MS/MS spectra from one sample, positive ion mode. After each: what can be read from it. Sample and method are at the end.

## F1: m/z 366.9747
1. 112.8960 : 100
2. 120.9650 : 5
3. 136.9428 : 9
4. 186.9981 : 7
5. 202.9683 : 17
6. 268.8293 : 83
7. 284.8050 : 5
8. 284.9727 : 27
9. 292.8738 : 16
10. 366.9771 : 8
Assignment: Reads as inorganic or metal-containing ion. Confidence 0.80. Retention time: 25 s.

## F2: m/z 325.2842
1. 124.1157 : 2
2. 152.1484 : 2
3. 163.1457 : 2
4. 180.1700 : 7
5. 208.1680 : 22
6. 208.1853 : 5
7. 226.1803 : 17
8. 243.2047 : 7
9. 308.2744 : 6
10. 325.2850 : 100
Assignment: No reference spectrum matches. No formula scored well. Retention time: 36 s.

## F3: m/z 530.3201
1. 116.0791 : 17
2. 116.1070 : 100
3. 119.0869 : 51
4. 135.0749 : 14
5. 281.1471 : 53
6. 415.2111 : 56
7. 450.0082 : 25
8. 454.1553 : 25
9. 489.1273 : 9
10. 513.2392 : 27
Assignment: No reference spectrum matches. Formula candidates: C27H49NO7P+ (51% of fragment height). Retention time: 45 s.

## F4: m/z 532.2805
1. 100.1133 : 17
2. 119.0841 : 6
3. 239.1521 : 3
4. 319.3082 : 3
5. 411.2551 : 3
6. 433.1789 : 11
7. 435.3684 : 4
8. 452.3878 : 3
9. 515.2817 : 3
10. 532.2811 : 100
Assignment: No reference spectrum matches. No formula scored well. Small ions: 100.1133 C6H14N+. Retention time: 61 s.

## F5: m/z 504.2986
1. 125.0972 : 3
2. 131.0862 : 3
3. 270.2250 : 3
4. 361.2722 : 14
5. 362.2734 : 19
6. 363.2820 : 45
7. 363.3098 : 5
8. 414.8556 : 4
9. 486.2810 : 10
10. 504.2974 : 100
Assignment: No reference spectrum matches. No formula scored well. Neutral losses: C2H8NO4P to 363.2820. Small ions: 131.0862 C10H11+, 125.0972 C8H13O+. Retention time: 83 s.

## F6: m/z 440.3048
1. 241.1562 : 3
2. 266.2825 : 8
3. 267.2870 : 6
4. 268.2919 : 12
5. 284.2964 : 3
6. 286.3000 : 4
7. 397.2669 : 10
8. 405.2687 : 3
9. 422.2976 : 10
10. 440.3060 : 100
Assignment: Tentative composition C21H45NO6P+. What was isolated is the M+2 isotope of that ion. Retention time: 126 s.

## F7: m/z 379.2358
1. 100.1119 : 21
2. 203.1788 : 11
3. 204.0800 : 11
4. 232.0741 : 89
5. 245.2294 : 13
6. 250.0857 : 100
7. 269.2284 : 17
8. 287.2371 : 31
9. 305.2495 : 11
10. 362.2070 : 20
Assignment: Tentatively Octocrylene, CCCCC(CC)COC(=O)C(C#N)=C(c1ccccc1)c1ccccc1 (C24H27NO2, [M+NH4]+). Retention time: 133 s.

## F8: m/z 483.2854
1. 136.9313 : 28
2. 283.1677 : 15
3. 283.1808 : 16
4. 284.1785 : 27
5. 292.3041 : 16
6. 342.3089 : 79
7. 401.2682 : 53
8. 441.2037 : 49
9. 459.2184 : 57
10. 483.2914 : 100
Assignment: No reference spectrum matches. No formula scored well. Retention time: 139 s.

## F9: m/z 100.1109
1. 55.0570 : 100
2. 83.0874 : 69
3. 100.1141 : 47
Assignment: Tentative composition C6H14N+. A better scan would help confirm this. Retention time: 177 s.

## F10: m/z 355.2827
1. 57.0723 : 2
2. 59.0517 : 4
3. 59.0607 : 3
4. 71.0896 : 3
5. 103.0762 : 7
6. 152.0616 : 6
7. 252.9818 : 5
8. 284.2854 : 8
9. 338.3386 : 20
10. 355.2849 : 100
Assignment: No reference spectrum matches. No formula scored well. Small ions: 103.0762 C5H11O2+, 59.0607 C2H7N2+. Retention time: 196 s.

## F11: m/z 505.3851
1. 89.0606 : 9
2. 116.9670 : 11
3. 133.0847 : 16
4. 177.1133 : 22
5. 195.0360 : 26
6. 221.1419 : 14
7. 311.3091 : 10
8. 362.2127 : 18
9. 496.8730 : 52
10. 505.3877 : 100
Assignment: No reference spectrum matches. No formula scored well. Small ions: 89.0606 C4H9O2+. Retention time: 235 s.

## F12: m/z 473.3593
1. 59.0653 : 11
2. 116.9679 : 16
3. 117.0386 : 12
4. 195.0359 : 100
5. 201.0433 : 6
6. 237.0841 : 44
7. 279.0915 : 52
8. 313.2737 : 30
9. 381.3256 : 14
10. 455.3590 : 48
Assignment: The ion is C30H49O4+. Much of the strong signal is not assigned to this ion. Retention time: 301 s.

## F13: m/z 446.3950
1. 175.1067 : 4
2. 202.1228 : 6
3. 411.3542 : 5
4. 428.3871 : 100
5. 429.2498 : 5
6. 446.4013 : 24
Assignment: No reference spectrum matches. Formula candidates: C29H52NO2+ (49% of fragment height). If right, neutral C29H51NO2, [M+H]+. Under C29H52NO2+: fragments: 428.3871 C29H50NO+, 202.1228 C13H16NO+. Neutral losses: H2O to 428.3871. Retention time: 311 s.

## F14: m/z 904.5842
1. 627.5316 : 100
2. 887.5611 : 17 C47H84O13P+ (loss of NH3)
3. 904.5858 : 17 precursor
Assignment: Likely the lipid PI 38:4 (C47H83O13P, [M+NH4]+). Confidence 0.82. Retention time: 342 s.

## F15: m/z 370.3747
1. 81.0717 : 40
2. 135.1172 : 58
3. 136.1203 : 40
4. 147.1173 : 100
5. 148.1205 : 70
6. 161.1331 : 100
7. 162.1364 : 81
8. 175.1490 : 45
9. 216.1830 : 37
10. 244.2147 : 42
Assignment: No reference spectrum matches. No formula scored well. Small ions: 161.1331 C12H17+, 147.1173 C11H15+, 135.1172 C10H15+. Retention time: 366 s.

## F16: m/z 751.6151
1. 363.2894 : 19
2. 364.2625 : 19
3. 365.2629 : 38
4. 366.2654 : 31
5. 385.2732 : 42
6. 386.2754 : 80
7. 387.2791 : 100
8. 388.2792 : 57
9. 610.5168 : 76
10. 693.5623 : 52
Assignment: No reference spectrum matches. Formula candidates: C44H83N2O7+ (89% of fragment height). Retention time: 400 s.

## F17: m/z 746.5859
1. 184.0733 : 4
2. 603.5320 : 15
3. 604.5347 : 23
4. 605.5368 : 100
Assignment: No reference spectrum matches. Formula candidates: C45H80NO7+ (96% of fragment height). Retention time: 425 s.

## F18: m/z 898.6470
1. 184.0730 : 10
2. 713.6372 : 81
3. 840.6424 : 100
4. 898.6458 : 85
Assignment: Tentative composition C50H91NO10P+. What was isolated is the M+2 isotope of that ion. Retention time: 462 s.

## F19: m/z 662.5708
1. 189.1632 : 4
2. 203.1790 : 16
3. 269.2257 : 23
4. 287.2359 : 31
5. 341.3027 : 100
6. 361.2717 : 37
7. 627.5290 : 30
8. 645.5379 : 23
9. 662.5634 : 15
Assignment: The ion is C41H76NO5+. Retention time: 486 s.

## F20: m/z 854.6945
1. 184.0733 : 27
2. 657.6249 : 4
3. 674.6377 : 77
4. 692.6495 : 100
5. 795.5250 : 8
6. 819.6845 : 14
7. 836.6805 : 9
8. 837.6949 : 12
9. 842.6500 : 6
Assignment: Tentative composition C50H94NO9+. What was isolated is the M+2 isotope of that ion. Confidence 0.53. Retention time: 487 s.

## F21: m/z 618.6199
1. 252.2683 : 5 C17H34N+
2. 264.2685 : 48 C18H34N+
3. 282.2785 : 7 C18H36NO+
4. 600.6058 : 10 C41H78NO+ (loss of H2O)
5. 618.6153 : 100 precursor
Assignment: Tentatively the lipid Cer 41:1;O2 (C41H81NO3, [M+H-H2O]+). Confidence 0.64. Retention time: 491 s.

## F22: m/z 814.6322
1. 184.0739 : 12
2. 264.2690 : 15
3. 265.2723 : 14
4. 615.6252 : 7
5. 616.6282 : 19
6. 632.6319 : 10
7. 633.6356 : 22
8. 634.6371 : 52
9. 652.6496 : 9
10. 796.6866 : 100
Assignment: Tentative composition C46H89NO8P+. Retention time: 502 s.

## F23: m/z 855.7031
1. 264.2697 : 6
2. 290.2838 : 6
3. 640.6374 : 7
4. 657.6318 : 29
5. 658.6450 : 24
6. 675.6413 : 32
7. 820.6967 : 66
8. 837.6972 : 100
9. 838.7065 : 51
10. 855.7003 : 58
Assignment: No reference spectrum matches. No formula scored well. Neutral losses: H2O to 837.6972, C6H12O6 to 675.6413. Retention time: 504 s.

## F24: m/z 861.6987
1. 59.0632 : 2
2. 184.0743 : 2 C5H15NO4P+
3. 646.6350 : 3
4. 664.6465 : 4
5. 676.6284 : 14
6. 682.6649 : 3
7. 803.6794 : 11
8. 826.6989 : 20
9. 844.7112 : 12
10. 861.6861 : 100
Assignment: Tentative composition C48H98N2O8P+. This ion alone may not settle the call. Confidence 0.68. Retention time: 507 s.

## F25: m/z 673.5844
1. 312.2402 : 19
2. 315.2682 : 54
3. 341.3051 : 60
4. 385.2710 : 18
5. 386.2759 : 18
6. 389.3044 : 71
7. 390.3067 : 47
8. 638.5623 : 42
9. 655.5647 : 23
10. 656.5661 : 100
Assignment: Tentative composition C42H82KO3+. This ion alone may not settle the call. Retention time: 510 s.

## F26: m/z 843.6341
1. 184.0737 : 100 C5H15NO4P+
2. 185.0761 : 6
3. 264.2672 : 6 C18H34N+
4. 646.6478 : 14 C43H84NO2+
5. 808.6998 : 35
6. 825.7007 : 9
7. 826.7090 : 25
Assignment: Tentatively the lipid SM 45:8;O2 (C50H87N2O6P, [M+H]+). Confidence 0.61. Retention time: 519 s.

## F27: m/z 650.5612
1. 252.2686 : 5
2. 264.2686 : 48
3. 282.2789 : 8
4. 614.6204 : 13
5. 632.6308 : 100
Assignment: Tentative composition C38H77NNaO5+. This ion alone may not settle the call. Much of the strong signal is not assigned to this ion. Retention time: 537 s.

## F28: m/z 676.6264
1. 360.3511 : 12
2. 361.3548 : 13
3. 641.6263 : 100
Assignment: Reads as inorganic or metal-containing ion. Confidence 0.80. Retention time: 560 s.

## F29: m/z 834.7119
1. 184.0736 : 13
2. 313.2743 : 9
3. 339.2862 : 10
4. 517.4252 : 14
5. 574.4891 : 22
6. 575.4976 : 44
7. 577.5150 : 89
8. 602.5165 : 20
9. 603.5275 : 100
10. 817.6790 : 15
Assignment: Tentative composition C51H96NO7+. Retention time: 560 s.

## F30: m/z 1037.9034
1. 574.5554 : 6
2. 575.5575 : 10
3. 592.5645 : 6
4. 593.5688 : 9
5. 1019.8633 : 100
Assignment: Tentative composition C62H121N2O9+. This ion alone may not settle the call. Retention time: 571 s.

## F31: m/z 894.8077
1. 549.4851 : 26 C35H65O4+
2. 575.4996 : 14
3. 577.5172 : 100 C37H69O4+
4. 603.5320 : 52
5. 689.6413 : 12 C45H85O4+
6. 711.6226 : 42
7. 749.6456 : 14
8. 835.6166 : 66
9. 859.7737 : 20 C55H103O6+ (loss of H2O + NH3)
10. 877.7803 : 18 C55H105O7+ (loss of NH3)
Assignment: Tentative composition C55H108NO7+. Retention time: 581 s.

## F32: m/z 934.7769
1. 587.4987 : 7
2. 599.5029 : 12 C39H67O4+
3. 600.5038 : 12 C38H66NO4+
4. 601.5148 : 22
5. 602.5207 : 6
6. 635.4996 : 7 C42H67O4+
7. 637.5229 : 6 C42H69O4+
8. 852.7140 : 18 C54H94NO6+ (loss of C6H10)
9. 917.7452 : 7
10. 934.7815 : 100 precursor
Assignment: Tentative composition C60H104NO6+. Class: Glycerolipids. Confidence 0.84. Retention time: 609 s.

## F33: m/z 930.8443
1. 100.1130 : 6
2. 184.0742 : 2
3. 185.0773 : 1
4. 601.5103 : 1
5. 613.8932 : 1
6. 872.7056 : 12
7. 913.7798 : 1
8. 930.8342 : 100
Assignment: Tentative composition C59H112NO6+. Retention time: 627 s.

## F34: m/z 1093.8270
1. 195.0360 : 100
2. 606.5518 : 10
3. 899.7262 : 15
4. 905.8157 : 14
5. 935.7886 : 17
6. 998.7610 : 10 C60H105NO8P+ (loss of C6H9N)
7. 1028.8356 : 9
8. 1058.8644 : 20
9. 1075.9386 : 13
10. 1093.8260 : 85 precursor
Assignment: Tentatively the lipid PC 58:11 (C66H110NO8P, [M+NH4]+). Confidence 0.54. Retention time: 650 s.

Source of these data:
Sample origin: Mus musculus
Run details: method: QTOF positive mode; time: 36 weeks of age; strain: BL6 (C57BL/6J); material: sciatic nerve; treatment: high-fat diet (54% kcal lard); genotype: db/+ heterozygote
Data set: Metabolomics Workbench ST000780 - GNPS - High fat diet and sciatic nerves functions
